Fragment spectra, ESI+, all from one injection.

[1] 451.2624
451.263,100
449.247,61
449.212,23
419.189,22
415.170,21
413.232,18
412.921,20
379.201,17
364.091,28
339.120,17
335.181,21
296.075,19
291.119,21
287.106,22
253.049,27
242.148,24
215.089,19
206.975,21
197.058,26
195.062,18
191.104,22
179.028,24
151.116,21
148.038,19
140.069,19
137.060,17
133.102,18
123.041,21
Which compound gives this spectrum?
Low-mass fragments fit 133.102 C10H13+. No confident formula. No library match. Elutes at 3.9 min.

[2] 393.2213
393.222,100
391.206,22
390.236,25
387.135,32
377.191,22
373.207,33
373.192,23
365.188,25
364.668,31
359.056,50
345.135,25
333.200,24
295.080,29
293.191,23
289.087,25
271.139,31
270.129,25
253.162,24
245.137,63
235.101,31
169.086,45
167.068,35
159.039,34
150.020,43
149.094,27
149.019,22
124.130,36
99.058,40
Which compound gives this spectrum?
Neutral losses: C2H4 to 365.188, C2H4O2 to 333.200. No confident formula. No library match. Elutes at 3.8 min.

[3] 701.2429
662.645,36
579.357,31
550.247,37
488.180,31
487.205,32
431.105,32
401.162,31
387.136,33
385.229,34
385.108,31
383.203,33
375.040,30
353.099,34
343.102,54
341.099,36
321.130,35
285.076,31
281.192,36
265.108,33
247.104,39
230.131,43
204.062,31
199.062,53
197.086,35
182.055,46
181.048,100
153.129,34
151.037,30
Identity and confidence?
Low-mass fragments fit 153.129 C10H17O+. No confident formula. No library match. Elutes at 3.8 min.

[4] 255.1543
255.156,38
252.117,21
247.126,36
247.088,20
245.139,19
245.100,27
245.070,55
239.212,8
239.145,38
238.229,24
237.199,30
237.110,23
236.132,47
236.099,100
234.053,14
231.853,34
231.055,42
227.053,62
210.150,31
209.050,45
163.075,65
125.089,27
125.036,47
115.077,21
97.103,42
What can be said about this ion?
Ion formula probably C12H24NaO4+. A better scan would help confirm this. Some main peaks are unassigned, so the spectrum may be mixed. Elutes at 4.5 min.

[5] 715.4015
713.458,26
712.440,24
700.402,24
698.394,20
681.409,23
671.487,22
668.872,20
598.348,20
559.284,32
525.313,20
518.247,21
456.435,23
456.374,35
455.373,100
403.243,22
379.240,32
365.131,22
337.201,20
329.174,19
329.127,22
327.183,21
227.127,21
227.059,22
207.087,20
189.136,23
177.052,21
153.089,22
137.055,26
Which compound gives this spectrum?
Neutral losses: H2S to 681.409. No confident formula. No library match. Elutes at 6.4 min.

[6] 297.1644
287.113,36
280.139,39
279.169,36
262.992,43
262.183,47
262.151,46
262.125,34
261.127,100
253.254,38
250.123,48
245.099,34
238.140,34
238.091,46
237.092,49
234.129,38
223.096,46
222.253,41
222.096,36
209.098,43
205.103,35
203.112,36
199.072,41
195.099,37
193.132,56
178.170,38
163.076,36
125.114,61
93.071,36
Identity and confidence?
Neutral losses: NH3 to 280.139, H2O + NH3 to 262.125, C3H9N to 238.091. Low-mass fragments fit 93.071 C7H9+. No confident formula. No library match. Elutes at 3.3 min.

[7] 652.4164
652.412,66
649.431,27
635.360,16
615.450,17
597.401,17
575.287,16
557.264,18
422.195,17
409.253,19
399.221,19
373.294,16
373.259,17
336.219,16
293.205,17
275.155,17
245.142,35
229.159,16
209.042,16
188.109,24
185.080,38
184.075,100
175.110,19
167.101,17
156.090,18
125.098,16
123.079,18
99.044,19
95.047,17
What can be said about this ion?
No confident formula. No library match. Elutes at 6.5 min.

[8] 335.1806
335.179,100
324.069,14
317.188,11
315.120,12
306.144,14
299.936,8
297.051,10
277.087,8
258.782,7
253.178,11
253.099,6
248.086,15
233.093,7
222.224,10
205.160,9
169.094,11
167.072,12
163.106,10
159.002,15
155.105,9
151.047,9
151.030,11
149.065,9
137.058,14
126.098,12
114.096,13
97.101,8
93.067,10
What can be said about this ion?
Ion formula probably C17H28NaO5+. Another ion of the same compound would help confirm this. Elutes at 3.9 min.

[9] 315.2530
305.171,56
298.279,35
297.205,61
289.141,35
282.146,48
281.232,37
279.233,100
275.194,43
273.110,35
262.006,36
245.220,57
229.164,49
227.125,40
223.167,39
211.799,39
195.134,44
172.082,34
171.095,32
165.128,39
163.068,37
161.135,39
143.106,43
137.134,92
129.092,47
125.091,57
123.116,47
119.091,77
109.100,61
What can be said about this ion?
Ion formula probably C18H35O4+. Some main peaks are unassigned, so the spectrum may be mixed. Elutes at 5.2 min.

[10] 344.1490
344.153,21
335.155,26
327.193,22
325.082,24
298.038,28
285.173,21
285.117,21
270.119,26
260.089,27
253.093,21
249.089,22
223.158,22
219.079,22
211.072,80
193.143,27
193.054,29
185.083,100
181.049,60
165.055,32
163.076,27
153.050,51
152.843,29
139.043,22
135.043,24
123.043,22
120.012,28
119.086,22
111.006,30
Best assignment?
Ion formula probably C19H22NO5+. Some main peaks are unassigned, so the spectrum may be mixed. Elutes at 2.2 min.

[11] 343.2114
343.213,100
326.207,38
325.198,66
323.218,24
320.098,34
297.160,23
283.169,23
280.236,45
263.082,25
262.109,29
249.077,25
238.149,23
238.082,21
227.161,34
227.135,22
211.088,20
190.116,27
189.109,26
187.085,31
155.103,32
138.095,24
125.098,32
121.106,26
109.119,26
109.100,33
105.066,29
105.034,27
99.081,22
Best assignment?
Neutral losses: H2O to 325.198. No confident formula. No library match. Elutes at 5.4 min.

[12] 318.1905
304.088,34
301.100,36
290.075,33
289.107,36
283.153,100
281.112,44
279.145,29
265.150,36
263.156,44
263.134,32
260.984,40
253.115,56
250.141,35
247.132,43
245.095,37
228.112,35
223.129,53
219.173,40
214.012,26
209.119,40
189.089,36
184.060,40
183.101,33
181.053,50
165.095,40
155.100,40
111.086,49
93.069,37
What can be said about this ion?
Ion formula probably C15H28NO6+. The call may need more than this one scan. Some main peaks are unassigned, so the spectrum may be mixed. Elutes at 2.9 min.

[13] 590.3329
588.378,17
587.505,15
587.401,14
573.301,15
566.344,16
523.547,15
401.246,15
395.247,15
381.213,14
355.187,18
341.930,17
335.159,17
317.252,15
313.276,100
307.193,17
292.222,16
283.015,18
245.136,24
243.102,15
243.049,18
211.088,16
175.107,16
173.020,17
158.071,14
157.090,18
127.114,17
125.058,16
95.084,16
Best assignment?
Ion formula probably C25H53NO12P+. (p = 0.39). Elutes at 5.9 min.
Assigned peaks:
95.084 C7H11+
125.058 C7H9O2+
173.020 C3H10O6P+
243.049 C10H11O7+
243.102 C15H15O3+
245.136 C12H21O5+
355.187 C15H32O7P+
381.213 C17H33O9+
573.301 C25H50O12P+ loss of NH3

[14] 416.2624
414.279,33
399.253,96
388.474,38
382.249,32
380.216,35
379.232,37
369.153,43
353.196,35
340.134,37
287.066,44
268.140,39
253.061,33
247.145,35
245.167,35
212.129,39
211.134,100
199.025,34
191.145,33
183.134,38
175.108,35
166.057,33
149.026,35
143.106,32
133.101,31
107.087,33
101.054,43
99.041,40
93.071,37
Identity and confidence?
Low-mass fragments fit 133.101 C10H13+, 93.071 C7H9+. No confident formula. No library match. Elutes at 4.7 min.

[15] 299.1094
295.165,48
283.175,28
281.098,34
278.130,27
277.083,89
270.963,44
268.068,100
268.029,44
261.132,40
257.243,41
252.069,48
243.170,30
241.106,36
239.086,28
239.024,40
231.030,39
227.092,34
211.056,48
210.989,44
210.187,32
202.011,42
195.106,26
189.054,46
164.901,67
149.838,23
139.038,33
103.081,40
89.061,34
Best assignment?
Neutral losses: H2O to 281.098, CH5N to 268.068. Low-mass fragments fit 89.061 C4H9O2+. No confident formula. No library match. Elutes at 2.2 min.

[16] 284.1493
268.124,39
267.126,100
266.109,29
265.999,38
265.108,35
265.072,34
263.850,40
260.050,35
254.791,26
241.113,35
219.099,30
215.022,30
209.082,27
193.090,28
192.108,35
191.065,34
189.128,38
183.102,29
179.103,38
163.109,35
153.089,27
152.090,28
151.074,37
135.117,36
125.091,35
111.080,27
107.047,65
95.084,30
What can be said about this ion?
Low-mass fragments fit 135.117 C10H15+. No confident formula. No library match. Elutes at 3.6 min.

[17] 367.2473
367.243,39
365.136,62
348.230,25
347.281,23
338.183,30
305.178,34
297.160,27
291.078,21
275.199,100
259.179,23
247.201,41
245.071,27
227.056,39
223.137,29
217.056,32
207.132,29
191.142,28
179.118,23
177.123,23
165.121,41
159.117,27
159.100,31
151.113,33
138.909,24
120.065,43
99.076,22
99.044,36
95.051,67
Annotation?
Low-mass fragments fit 159.117 C12H15+, 120.065 C4H10NO3+. No confident formula. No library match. Elutes at 6.6 min.

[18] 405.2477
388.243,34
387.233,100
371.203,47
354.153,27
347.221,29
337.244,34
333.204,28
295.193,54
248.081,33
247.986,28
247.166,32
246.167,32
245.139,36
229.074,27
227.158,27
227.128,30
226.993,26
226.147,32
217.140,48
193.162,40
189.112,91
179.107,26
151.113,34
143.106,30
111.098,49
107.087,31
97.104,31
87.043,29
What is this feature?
Low-mass fragments fit 87.043 C4H7O2+. No confident formula. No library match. Elutes at 4.6 min.

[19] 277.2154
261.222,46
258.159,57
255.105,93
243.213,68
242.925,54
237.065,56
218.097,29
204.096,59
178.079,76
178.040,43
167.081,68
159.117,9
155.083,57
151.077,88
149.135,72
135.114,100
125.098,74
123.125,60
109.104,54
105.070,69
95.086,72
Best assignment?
Ion formula probably C18H29O2+. Another ion of the same compound would help confirm this. Some main peaks are unassigned, so the spectrum may be mixed. Elutes at 5.0 min.

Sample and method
Acquired on: maXis
Run type: blank
Method: C18 positive ESI, maXis Q-TOF
Study: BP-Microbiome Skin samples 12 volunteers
